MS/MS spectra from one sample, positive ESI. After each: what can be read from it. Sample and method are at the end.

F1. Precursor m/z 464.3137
55.055 25 C4H7+
67.054 40 C5H7+
69.070 21 C5H9+
79.054 22 C6H7+
81.070 56 C6H9+
83.086 17 C6H11+
84.081 28 C5H10N+
91.054 18 C7H7+
93.070 33 C7H9+
95.086 43 C7H11+
98.984 17 H4O4P+
105.070 26 C8H9+
107.086 33 C8H11+
109.101 27 C8H13+
119.086 25 C9H11+
121.101 23 C9H13+
126.022 100
128.018 16
131.086 14 C10H11+
133.101 27 C10H13+
135.117 20 C10H15+
145.101 24 C11H13+
147.117 20 C11H15+
149.133 12 C11H17+
159.117 15 C12H15+
161.133 18 C12H17+
201.164 27 C15H21+
208.064 21
215.179 21 C16H23+
292.300 97 C20H38N+
310.311 79 C20H40NO+
321.257 16 C17H38O3P+
337.254 16
339.266 31 C17H40O4P+
446.303 59 C23H45NO5P+ (H2O lost)
464.315 71 precursor
-> A weak lead: LPE O-18:2, C23H46NO6P, [M+H]+. Observed at 3.0 min.

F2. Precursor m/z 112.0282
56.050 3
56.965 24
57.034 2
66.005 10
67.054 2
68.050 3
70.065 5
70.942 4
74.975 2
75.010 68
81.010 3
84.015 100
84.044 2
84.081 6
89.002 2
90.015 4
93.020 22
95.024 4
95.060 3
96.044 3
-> Unknown. Observed at 0.7 min.

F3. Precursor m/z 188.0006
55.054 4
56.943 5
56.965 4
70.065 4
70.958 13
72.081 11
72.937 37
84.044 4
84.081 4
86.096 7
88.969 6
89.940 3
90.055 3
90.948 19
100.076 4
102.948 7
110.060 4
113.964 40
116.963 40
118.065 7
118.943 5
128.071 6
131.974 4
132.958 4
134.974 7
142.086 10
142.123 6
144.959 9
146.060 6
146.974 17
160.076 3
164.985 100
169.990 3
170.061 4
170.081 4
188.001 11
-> Reads as inorganic or metal-containing ion. Observed at 0.6 min.

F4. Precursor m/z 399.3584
55.055 3
57.070 12 C4H9+
67.054 2
71.086 9 C5H11+
81.070 4 C6H9+
85.101 4 C6H13+
86.096 9 C5H12N+
95.086 6 C7H11+
109.101 4
111.044 2
125.000 2
184.073 15
264.268 8 C18H34N+
296.295 100 C19H38NO+
-> Likely pendecamaine, CCCCCCCCCCCCCCCC(=O)NCCC[N+](C)(C)CC(=O)[O-] or a close isomer (C23H46N2O3, [M+H]+). Class: Carboxylic acids and derivatives. Observed at 3.0 min.
Structure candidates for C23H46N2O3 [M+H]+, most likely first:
- pendecamaine, CCCCCCCCCCCCCCCC(=O)NCCC[N+](C)(C)CC(=O)[O-], p=0.80
- other, p=0.20

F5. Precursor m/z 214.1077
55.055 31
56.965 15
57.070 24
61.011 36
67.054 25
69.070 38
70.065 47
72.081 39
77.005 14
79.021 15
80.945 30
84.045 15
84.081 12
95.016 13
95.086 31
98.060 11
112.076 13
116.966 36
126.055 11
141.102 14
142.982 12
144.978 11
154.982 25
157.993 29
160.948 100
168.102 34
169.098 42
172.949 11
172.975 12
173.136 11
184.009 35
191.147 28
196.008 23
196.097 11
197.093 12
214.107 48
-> Composition C10H16NO4+; not identified further. This scan alone may not settle the call. Observed at 0.9 min.

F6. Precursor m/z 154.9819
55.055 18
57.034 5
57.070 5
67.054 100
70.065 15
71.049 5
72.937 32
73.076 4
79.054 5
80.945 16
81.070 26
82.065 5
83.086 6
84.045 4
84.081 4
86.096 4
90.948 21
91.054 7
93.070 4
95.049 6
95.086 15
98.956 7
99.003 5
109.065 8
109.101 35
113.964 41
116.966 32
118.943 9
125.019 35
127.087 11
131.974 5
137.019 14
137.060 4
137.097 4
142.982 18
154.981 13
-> Not annotated. Observed at 1.5 min.

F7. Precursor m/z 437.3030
55.055 6 C4H7+
57.034 8 C3H5O+
57.070 6 C4H9+
67.054 4
69.070 11 C5H9+
71.086 4 C5H11+
81.070 5 C6H9+
83.086 9 C6H11+
85.101 3
95.086 5 C7H11+
97.101 10 C7H13+
109.101 3
111.117 5 C8H15+
113.000 100 CH6O4P+
169.026 62 C4H10O5P+
-> Ion C22H46O6P+, likely [M+H]+ of C22H45O6P; structure open. Class: Glycerophospholipids. Observed at 3.2 min.
Structure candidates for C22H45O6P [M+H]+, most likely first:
- CCCCCCCCC=CCCCCCCCCOCC(O)COP(=O)(O)OC (in silico), p=0.18
- other, p=0.82

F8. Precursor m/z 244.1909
55.055 15 C4H7+
55.935 4
57.070 19 C4H9+
67.054 6 C5H7+
69.070 8 C5H9+
70.065 7 C4H8N+
72.081 7 C4H10N+
81.070 17 C6H9+
83.085 17 C6H11+
83.090 3
84.081 4 C5H10N+
86.096 29 C5H12N+
91.054 5 C7H7+
93.070 6 C7H9+
95.085 16 C7H11+
97.101 4 C7H13+
100.076 6 C5H10NO+
105.070 5 C8H9+
107.086 7 C8H11+
112.051 84
121.101 5 C9H13+
124.112 5 C8H14N+
132.102 5 C6H14NO2+
163.148 14 C12H19+ (CH7NO3 lost)
180.175 19 C12H22N+ (CH2O2 + H2O lost)
197.905 4
203.884 9
208.170 5 C13H22NO+ (2 H2O lost)
225.086 4
226.180 100 C13H24NO2+ (H2O lost)
-> Ion C13H26NO3+, likely [M+H]+ of C13H25NO3; structure open. Observed at 1.0 min.

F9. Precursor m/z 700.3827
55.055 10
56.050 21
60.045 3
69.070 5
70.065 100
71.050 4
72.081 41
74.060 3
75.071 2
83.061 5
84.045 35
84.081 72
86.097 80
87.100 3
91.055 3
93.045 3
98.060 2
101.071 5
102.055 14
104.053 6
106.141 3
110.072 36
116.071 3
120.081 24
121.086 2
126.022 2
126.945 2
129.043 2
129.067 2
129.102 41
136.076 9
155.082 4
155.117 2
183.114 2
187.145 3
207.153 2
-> By mass alone: 136.076 C8H10NO+, 129.102 C6H13N2O+, 120.081 C8H10N+, 110.072 C5H8N3+, 102.055 C4H8NO2+, 101.071 C4H9N2O+, 86.097 C5H12N+, 84.081 C5H10N+, 84.045 C4H6NO+, 72.081 C4H10N+, 70.065 C4H8N+, 56.050 C3H6N+, 55.055 C4H7+. Observed at 2.6 min.

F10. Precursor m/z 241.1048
55.054 8 C4H7+
57.070 2 C4H9+
67.054 3 C5H7+
69.070 3 C5H9+
71.086 2 C5H11+
71.988 2
79.054 3 C6H7+
81.070 3 C6H9+
83.049 3 C5H7O+
84.044 8
91.054 2 C7H7+
93.070 2 C7H9+
95.086 3 C7H11+
101.060 8 C5H9O2+
109.101 3 C8H13+
111.044 7 C6H7O2+
119.085 2 C9H11+
121.101 2 C9H13+
147.123 2
177.126 2
223.168 3
241.104 100 precursor
-> Ion C10H18NaO5+, likely [M+Na]+ of C10H18O5; structure open. Observed at 3.5 min.

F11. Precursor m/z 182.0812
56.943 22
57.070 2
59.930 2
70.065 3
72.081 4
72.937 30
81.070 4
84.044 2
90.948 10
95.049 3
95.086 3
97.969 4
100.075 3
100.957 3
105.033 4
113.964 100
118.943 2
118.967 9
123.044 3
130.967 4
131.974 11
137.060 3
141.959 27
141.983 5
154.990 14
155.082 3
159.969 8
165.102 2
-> Ion formula probably C9H12NO3+. Much of the strong signal is not assigned to this ion. Observed at 2.9 min.

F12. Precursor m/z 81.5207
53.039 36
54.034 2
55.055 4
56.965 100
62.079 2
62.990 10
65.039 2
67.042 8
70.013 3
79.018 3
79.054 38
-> No confident match or formula. Observed at 2.2 min.

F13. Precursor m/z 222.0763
55.935 4
58.065 4
67.054 4 C5H7+
70.958 4
72.081 8
72.937 5
81.070 3
82.065 3
86.097 3
90.092 4
91.054 4 C7H7+
105.070 3
106.065 3
107.049 5 C7H7O+
110.060 5 C6H8NO+
119.049 3
120.081 8 C8H10N+
121.065 3
126.055 8 C6H8NO2+ (C5H4O2 lost)
134.060 4
135.044 3
138.056 4
144.044 3
148.076 3
161.961 4
162.055 100 C9H8NO2+ (C2H4O2 lost)
173.958 3
176.070 15 C10H10NO2+ (CH2O2 lost)
176.107 4
176.143 3
190.050 8 C10H8NO3+ (CH4O lost)
191.968 3
194.117 3
198.969 24
204.138 3
222.075 10 precursor
-> Ion C11H12NO4+, likely [M+H]+ of C11H11NO4; structure open. Observed at 0.4 min.
Structure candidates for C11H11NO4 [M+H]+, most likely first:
- Methyl 5-hydroxyoxindole-3-acetate, COC(=O)CC1C(=O)Nc2ccc(O)cc21, p=0.14
- 3,5-dihydroxy-3-(2-oxopropyl)-1H-indol-2-one, CC(=O)CC1(O)C(=O)Nc2ccc(O)cc21, p=0.07
- other, p=0.79

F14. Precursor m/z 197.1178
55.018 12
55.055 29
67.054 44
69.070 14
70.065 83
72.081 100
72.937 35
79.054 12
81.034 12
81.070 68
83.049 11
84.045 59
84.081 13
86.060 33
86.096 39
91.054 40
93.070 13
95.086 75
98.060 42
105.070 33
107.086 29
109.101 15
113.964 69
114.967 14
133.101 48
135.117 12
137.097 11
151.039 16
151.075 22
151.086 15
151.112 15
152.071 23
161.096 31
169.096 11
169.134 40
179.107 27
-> Neutral losses: H2O to 179.107, 2 H2O to 161.096, C2H6O to 151.075, CH2O2 + H2O to 133.101. By mass alone: 151.112 C10H15O+, 137.097 C9H13O+, 135.117 C10H15+, 133.101 C10H13+, 109.101 C8H13+, 107.086 C8H11+, 105.070 C8H9+, 95.086 C7H11+, 93.070 C7H9+, 91.054 C7H7+, 86.096 C5H12N+, 83.049 C5H7O+, 81.070 C6H9+, 81.034 C5H5O+, 79.054 C6H7+, 72.081 C4H10N+, 69.070 C5H9+, 67.054 C5H7+, 55.055 C4H7+, 55.018 C3H3O+. Observed at 2.5 min.

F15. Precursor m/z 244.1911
55.055 17 C4H7+
55.935 6
56.965 5
57.070 24 C4H9+
62.060 4 C2H8NO+
67.054 5 C5H7+
69.034 4 C4H5O+
69.070 14 C5H9+
70.065 8 C4H8N+
72.044 4 C3H6NO+
72.081 8 C4H10N+
72.937 4
79.054 4
81.070 19 C6H9+
83.049 4
83.086 15 C6H11+
84.044 6 C4H6NO+
84.960 7
86.097 42 C5H12N+
91.054 4 C7H7+
93.070 6 C7H9+
95.086 15 C7H11+
97.101 7 C7H13+
98.060 4 C5H8NO+
105.070 5 C8H9+
107.085 6 C8H11+
112.051 100
112.076 4 C6H10NO+
144.998 4
163.148 4 C12H19+ (CH7NO3 lost)
180.175 15 C12H22N+ (CH2O2 + H2O lost)
198.148 4
198.185 4
208.170 8 C13H22NO+ (2 H2O lost)
226.108 4
226.180 94 C13H24NO2+ (H2O lost)
-> Ion C13H26NO3+, likely [M+H]+ of C13H25NO3; structure open. Observed at 0.4 min.

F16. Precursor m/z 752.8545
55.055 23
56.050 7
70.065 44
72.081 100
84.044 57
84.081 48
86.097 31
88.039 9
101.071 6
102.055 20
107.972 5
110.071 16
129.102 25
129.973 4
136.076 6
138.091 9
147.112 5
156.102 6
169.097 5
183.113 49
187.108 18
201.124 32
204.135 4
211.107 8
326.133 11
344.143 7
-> By mass alone: 156.102 C8H14NO2+, 138.091 C8H12NO+, 136.076 C8H10NO+, 129.102 C6H13N2O+, 110.071 C5H8N3+, 102.055 C4H8NO2+, 101.071 C4H9N2O+, 88.039 C3H6NO2+, 86.097 C5H12N+, 84.081 C5H10N+, 84.044 C4H6NO+, 72.081 C4H10N+, 70.065 C4H8N+, 56.050 C3H6N+, 55.055 C4H7+. Observed at 2.3 min.

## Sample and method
Instrument: Q Exactive
Run type: blank
Method: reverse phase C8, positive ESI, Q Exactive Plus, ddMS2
Dataset: Mice GIMap Large-Intestine Positive
